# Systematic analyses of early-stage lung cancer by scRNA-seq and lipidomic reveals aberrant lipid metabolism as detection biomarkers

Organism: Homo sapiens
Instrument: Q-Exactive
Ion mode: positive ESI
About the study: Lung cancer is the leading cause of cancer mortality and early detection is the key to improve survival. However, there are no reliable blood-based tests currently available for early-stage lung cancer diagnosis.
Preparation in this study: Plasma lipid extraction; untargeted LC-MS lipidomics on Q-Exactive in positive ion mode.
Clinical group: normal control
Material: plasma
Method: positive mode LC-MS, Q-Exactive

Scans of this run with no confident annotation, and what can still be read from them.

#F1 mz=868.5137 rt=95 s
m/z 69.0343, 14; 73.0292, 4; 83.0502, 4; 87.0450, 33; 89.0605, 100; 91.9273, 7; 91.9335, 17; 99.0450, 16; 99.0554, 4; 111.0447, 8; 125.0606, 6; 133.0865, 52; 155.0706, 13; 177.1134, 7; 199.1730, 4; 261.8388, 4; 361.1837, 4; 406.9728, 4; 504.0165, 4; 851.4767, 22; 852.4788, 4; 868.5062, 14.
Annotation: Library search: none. No formula scored well. By mass alone: 89.0605 C4H9O2+, 87.0450 C4H7O2+.

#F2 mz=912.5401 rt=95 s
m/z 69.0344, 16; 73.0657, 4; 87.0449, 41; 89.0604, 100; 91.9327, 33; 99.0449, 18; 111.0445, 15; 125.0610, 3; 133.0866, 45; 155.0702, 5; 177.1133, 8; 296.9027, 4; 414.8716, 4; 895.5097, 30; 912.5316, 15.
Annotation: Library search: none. No formula scored well. By mass alone: 89.0604 C4H9O2+, 87.0449 C4H7O2+.

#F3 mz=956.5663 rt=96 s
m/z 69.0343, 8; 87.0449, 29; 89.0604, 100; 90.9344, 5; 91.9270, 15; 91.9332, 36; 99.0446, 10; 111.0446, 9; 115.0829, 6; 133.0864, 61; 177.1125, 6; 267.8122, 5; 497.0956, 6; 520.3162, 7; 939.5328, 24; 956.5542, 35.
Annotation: Tentative composition C42H86NO22+.
Chance of each structure for C42H82O22 [M+NH4]+: OCCOCCOCCOCCOCCOCCOCCOCCOCCOC1COC2C(OCCOCCOCCOCCOCCOCCOCCOCCOCCO)COC12 (in silico), p=0.11 | none of these, p=0.89
Peak formulas, by exact mass: m/z 69.0343 C4H5O+ | m/z 87.0449 C4H7O2+ | m/z 89.0604 C4H9O2+ | m/z 99.0446 C5H7O2+ | m/z 111.0446 C6H7O2+ | m/z 133.0864 C6H13O3+ | m/z 177.1125 C8H17O4+

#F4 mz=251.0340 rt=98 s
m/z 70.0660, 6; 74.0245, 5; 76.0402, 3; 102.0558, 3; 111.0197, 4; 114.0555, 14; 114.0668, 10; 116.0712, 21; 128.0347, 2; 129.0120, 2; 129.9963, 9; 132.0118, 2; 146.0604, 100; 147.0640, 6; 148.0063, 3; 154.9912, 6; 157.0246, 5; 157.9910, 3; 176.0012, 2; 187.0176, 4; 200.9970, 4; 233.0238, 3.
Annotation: Composition C7H11N2O6S+; not identified further. This scan alone may not settle the call. Some main peaks are unassigned, so the spectrum may be mixed.

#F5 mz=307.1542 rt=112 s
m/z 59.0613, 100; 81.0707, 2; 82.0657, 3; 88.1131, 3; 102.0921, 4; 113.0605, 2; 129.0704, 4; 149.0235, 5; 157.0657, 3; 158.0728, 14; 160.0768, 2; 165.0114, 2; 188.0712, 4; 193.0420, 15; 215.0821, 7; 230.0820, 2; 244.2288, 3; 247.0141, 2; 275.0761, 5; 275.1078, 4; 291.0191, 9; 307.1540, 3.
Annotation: Tentative composition C15H24NaO5+. This ion alone may not settle the call. Some main peaks are unassigned, so the spectrum may be mixed.

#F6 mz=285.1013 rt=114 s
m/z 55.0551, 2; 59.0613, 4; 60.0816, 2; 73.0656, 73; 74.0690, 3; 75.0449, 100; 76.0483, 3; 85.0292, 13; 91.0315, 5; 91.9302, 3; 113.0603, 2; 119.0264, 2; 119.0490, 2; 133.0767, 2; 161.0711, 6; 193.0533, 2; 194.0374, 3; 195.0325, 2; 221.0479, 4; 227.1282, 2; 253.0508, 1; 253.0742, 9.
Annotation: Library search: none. No formula scored well. By mass alone: 85.0292 C4H5O2+, 75.0449 C3H7O2+.

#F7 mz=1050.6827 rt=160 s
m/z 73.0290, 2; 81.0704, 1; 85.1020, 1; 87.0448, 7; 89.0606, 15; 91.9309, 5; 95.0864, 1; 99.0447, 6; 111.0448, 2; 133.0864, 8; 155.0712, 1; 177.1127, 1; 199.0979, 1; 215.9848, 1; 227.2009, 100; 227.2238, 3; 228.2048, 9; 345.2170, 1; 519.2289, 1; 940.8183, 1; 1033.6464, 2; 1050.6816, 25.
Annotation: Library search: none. No formula scored well. By mass alone: 89.0606 C4H9O2+, 87.0448 C4H7O2+.

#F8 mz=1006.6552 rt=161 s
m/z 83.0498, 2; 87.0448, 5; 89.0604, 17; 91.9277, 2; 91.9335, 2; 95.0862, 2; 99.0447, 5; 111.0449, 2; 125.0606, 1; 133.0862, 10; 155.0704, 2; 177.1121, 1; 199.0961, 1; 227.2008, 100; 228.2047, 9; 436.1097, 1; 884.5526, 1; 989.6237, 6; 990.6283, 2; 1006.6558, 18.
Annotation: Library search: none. No formula scored well. By mass alone: 89.0604 C4H9O2+, 87.0448 C4H7O2+.
